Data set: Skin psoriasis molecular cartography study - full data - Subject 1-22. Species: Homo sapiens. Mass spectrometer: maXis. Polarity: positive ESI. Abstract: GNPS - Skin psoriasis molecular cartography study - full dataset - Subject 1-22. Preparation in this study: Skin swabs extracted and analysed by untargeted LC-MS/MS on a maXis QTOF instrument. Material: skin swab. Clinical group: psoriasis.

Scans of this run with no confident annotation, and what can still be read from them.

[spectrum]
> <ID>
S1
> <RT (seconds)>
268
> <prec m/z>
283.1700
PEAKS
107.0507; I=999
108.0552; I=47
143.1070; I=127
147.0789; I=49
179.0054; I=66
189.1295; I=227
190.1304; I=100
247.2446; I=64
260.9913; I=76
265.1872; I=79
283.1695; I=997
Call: Ion formula C19H23O2+; adduct and structure open. A better scan would help confirm this. Much of the strong signal is not assigned to this ion.

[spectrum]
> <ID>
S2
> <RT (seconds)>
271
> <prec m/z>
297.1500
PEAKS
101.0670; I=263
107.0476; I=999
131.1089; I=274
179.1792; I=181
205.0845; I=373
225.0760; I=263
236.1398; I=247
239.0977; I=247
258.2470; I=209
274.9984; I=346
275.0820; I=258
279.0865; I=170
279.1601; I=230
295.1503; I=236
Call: Ion formula C19H21O3+; adduct and structure open. A better scan would help confirm this. Much of the strong signal is not assigned to this ion.

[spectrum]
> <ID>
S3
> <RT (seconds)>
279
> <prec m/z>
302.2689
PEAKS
105.0672; I=116
110.1011; I=114
113.0608; I=155 C6H9O2+
144.0648; I=98
221.0423; I=127
236.2374; I=289 C16H30N+
253.0759; I=90
253.1431; I=159
264.2314; I=92
266.2464; I=999 C17H32NO+
267.2469; I=181
284.2682; I=310
287.0015; I=105
302.2687; I=347 C17H36NO3+ precursor
Call: Ion formula probably C17H36NO3+. (p = 0.62)

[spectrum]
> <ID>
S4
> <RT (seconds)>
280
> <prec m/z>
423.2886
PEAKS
240.2325; I=999 C15H30NO+
241.2373; I=150
242.2413; I=24
423.2894; I=559 C20H43N2O5S+ precursor
Call: [M+H]+ of C20H42N2O5S; probably CCCCCCCCCCCC(=O)NCCC[N+](C)(C)CC(O)CS(=O)(=O)[O-] or a near isomer. Class: Fatty Acyls. (p = 0.77).
Chance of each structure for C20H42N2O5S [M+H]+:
  CCCCCCCCCCCC(=O)NCCC[N+](C)(C)CC(O)CS(=O)(=O)[O-] (77%)
  not listed (23%)

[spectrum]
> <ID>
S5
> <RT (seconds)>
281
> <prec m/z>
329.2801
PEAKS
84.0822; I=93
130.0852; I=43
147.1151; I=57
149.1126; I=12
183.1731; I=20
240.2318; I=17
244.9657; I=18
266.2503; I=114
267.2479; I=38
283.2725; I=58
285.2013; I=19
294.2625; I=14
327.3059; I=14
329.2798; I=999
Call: Ion formula C18H37N2O3+; adduct and structure open. A better scan would help confirm this.

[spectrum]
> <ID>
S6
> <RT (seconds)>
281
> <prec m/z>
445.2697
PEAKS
184.1402; I=27
188.0277; I=28
206.0457; I=174
240.2331; I=720 C15H30NO+
241.2356; I=162
242.2408; I=45
260.0278; I=37
279.0659; I=26
286.2970; I=41
307.2753; I=126 C19H35N2O+
308.2717; I=32
405.0725; I=26
431.2258; I=28
445.2715; I=999 C20H42N2NaO5S+ precursor
Call: [M+Na]+ of C20H42N2O5S; probably CCCCCCCCCCCC(=O)NCCC[N+](C)(C)CC(O)CS(=O)(=O)[O-] or a near isomer. Class: Fatty Acyls. Another ion of the same compound would help confirm this. (p = 0.76)

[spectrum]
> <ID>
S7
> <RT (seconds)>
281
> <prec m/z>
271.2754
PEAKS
176.9508; I=30
183.1729; I=27
194.9654; I=25
229.2000; I=37
231.1241; I=50
234.1976; I=42
240.1321; I=57
240.2310; I=999 C15H30NO+
241.2359; I=134
242.2445; I=30
252.1718; I=28
252.1995; I=42
254.2509; I=140
271.2747; I=780 C16H35N2O+ precursor
Call: [M+H]+ of C16H34N2O; a weak lead is putrescine-C12:0, CCCCCCCCCCCC(=O)NCCCCN or something close to it. A better scan would help confirm this. (p = 0.69)

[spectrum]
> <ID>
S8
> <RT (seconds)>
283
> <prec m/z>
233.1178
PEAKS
93.0699; I=312 C7H9+
97.0622; I=217
105.0700; I=328 C8H9+
121.0657; I=999 C8H9O+
122.0660; I=130
207.0655; I=99
211.9343; I=178
233.1213; I=371
Call: Ion formula probably C14H17O3+. (p = 0.74).
Chance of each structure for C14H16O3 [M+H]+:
  7-butoxy-4-methylchromen-2-one, CCCCOc1ccc2c(C)cc(=O)oc2c1 (12%)
  not listed (88%)

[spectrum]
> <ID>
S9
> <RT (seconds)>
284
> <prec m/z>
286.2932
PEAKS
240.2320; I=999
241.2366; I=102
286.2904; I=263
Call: Likely formula C17H36N2O ([M+H]+, ion C17H37N2O+). What was isolated is the M+1 isotope of that ion. (p = 0.84)

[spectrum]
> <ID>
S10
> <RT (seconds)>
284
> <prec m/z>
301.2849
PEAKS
240.2324; I=999 C15H30NO+
241.2360; I=138
301.2854; I=728 C17H37N2O2+ precursor
Call: [M+H]+ of C17H36N2O2; probably lauramidopropyl dimethylamine oxide, CCCCCCCCCCCC(=O)NCCC[N+](C)(C)[O-] or a near isomer. Class: Fatty Acyls. (p = 0.76).
Chance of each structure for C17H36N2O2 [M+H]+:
  lauramidopropyl dimethylamine oxide, CCCCCCCCCCCC(=O)NCCC[N+](C)(C)[O-] (76%)
  not listed (24%)

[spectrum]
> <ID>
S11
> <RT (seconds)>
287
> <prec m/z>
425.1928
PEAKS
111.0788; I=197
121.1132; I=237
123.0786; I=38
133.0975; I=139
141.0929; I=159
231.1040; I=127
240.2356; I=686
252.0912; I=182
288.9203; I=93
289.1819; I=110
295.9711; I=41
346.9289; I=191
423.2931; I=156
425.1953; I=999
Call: Ion formula C23H30NaO6+; adduct and structure open. Another ion of the same compound would help confirm this.

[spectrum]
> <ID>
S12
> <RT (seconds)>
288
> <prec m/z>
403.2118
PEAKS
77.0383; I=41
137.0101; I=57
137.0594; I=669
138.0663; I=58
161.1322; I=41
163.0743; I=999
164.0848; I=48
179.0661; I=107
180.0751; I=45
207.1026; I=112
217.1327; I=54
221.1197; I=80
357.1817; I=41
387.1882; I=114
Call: Ion formula probably C23H31O6+. A better scan would help confirm this.

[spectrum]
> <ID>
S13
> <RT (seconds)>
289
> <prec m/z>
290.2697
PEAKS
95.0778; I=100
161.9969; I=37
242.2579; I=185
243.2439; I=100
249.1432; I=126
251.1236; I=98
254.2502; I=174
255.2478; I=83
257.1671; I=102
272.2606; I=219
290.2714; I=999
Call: Likely formula C16H35NO3 ([M+H]+, ion C16H36NO3+).

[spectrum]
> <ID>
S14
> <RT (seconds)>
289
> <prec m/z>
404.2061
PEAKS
93.0729; I=56
103.0467; I=57
105.0705; I=999 C8H9+
106.0760; I=181
111.0461; I=116
121.0657; I=424 C8H9O+
129.0524; I=50
137.0616; I=246
163.0777; I=219
185.0911; I=63
189.0940; I=70
267.1245; I=278 C14H19O5+
387.1815; I=608 C22H27O6+
388.1848; I=221
Call: Ion formula probably C22H30NO6+. A better scan would help confirm this. (p = 0.79).
Chance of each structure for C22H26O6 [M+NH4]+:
  Cc1ccc(C2OC3COC(c4ccc(C)cc4)OC3C(C(O)CO)O2)cc1 (11%)
  not listed (89%)

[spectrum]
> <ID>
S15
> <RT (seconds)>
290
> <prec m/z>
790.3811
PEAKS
105.0700; I=368 C8H9+
121.0648; I=60 C8H9O+
129.0571; I=38
147.0652; I=34
267.1207; I=174
268.1224; I=49
281.1049; I=35
387.1783; I=999 C22H27O6+
388.1853; I=174 C29H24O+•
389.1828; I=29
404.2031; I=412 C29H26NO+
405.2138; I=70 C19H33O9+
409.1655; I=290 C24H25O6+
461.0502; I=28
Call: Ion formula probably C44H56NO12+. Another ion of the same compound would help confirm this. (p = 0.62)

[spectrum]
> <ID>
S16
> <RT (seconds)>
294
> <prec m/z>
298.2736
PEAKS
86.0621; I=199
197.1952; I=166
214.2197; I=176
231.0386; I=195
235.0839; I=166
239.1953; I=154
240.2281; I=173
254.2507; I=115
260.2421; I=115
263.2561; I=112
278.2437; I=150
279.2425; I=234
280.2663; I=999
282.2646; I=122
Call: Ion formula C18H36NO2+; adduct and structure open. Much of the strong signal is not assigned to this ion.

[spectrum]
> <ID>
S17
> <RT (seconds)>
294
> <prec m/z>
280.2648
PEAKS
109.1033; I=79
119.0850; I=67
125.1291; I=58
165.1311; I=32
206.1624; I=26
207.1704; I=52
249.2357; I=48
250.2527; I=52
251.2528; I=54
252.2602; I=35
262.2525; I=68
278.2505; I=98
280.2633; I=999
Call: Ion formula probably C18H34NO+.

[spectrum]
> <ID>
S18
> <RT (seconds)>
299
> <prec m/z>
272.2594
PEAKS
137.0620; I=50
137.0951; I=59 C9H13O+
161.0463; I=59
171.0813; I=55
180.1739; I=47
223.9373; I=45
224.2342; I=117
225.0739; I=48
230.1639; I=56
235.1723; I=65
236.2354; I=134
254.2479; I=999 C16H32NO+
255.2509; I=298
272.2595; I=251 C16H34NO2+ precursor
Call: Likely formula C16H33NO2 ([M+H]+, ion C16H34NO2+). A better scan would help confirm this. (p = 0.91)

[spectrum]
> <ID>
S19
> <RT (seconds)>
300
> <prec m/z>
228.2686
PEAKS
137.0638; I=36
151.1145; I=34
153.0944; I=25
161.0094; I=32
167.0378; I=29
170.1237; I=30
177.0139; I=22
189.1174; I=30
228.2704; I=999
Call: Ion formula probably C15H34N+.

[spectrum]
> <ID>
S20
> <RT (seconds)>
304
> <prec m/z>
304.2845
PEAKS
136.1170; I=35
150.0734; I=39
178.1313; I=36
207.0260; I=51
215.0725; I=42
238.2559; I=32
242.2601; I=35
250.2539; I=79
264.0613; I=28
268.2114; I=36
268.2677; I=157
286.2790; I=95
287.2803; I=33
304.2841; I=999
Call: Ion formula probably C17H38NO3+.

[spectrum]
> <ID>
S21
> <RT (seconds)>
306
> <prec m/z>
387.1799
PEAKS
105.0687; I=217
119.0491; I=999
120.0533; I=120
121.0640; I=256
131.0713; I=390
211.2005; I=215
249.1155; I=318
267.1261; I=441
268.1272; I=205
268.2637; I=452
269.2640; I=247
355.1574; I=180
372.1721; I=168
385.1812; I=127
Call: Ion formula probably C22H27O6+.

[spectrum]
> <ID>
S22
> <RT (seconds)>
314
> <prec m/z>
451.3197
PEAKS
268.2631; I=999 C17H34NO+
269.2668; I=210
270.2712; I=52
451.3208; I=667 C22H47N2O5S+ precursor
Call: [M+H]+ of C22H46N2O5S; a weak lead is CCCCCCCCCCCCCC(=O)NCCC[N+](C)(C)CC(O)CS(=O)(=O)[O-] or something close to it. (p = 0.68).
Chance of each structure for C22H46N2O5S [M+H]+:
  CCCCCCCCCCCCCC(=O)NCCC[N+](C)(C)CC(O)CS(=O)(=O)[O-] (68%)
  not listed (32%)

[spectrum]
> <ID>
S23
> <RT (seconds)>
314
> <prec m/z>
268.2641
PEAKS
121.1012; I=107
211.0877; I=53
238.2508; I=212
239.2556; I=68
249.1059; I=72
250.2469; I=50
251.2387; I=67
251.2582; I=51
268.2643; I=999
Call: Ion formula C17H34NO+; adduct and structure open.

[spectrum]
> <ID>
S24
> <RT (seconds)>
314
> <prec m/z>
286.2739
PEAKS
121.0962; I=41
198.1879; I=21
208.1275; I=22
238.2507; I=122
250.2521; I=73 C17H32N+
252.2568; I=25
254.1364; I=21
268.2628; I=999 C17H34NO+
269.2672; I=279
286.2749; I=86 C17H36NO2+ precursor
Call: Likely formula C17H35NO2 ([M+H]+, ion C17H36NO2+). A better scan would help confirm this. (p = 0.77)

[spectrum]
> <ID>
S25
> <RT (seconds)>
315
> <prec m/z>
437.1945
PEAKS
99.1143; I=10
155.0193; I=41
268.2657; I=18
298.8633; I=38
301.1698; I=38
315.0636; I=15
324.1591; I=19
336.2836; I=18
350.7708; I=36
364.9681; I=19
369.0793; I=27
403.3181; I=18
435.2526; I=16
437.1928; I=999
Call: Ion formula probably C24H30NaO6+. Another ion of the same compound would help confirm this.

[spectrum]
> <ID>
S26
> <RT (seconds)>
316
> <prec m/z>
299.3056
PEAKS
175.0168; I=58
225.1222; I=71
247.0520; I=56
255.1126; I=22
265.8251; I=23
268.2636; I=735 C17H34NO+
269.2690; I=178
270.9026; I=37
275.2584; I=42
281.2614; I=42
282.2754; I=205
283.2797; I=45
299.3065; I=999 C18H39N2O+ precursor
Call: Likely formula C18H38N2O ([M+H]+, ion C18H39N2O+). A better scan would help confirm this. (p = 0.93).
Chance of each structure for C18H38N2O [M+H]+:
  N-[3-(methylamino)propyl]tetradecanamide, CCCCCCCCCCCCCC(=O)NCCCNC (35%)
  not listed (65%)

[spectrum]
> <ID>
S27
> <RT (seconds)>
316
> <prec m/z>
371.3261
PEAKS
137.0595; I=32
268.2636; I=999 C17H34NO+
269.2648; I=238
270.2669; I=41
371.3267; I=159 C21H43N2O3+ precursor
Call: Ion formula probably C21H43N2O3+. (p = 0.77)

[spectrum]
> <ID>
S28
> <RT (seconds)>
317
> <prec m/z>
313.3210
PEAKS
167.0365; I=29
193.1086; I=38
211.2072; I=33
219.1651; I=28
267.2783; I=27
268.2634; I=999 C17H34NO+
268.8955; I=25
269.2686; I=224
270.2660; I=40
313.3210; I=978 C19H41N2O+ precursor
Call: [M+H]+ of C19H40N2O; probably N-[3-(dimethylamino)propyl]tetradecanamide, CCCCCCCCCCCCCC(=O)NCCCN(C)C or a near isomer. Class: Fatty Acyls. (p = 0.80).
Chance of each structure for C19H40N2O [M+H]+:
  N-[3-(dimethylamino)propyl]tetradecanamide, CCCCCCCCCCCCCC(=O)NCCCN(C)C (80%)
  not listed (20%)

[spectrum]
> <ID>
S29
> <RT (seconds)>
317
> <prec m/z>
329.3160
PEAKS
268.2633; I=999 C17H34NO+
269.2673; I=163
329.3162; I=599 C19H41N2O2+ precursor
Call: [M+H]+ of C19H40N2O2; probably N,N-dimethyl-3-(tetradecanoylamino)propan-1-amine oxide, CCCCCCCCCCCCCC(=O)NCCC[N+](C)(C)[O-] or a near isomer. (p = 0.74).
Chance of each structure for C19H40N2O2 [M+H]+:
  N,N-dimethyl-3-(tetradecanoylamino)propan-1-amine oxide, CCCCCCCCCCCCCC(=O)NCCC[N+](C)(C)[O-] (74%)
  not listed (26%)
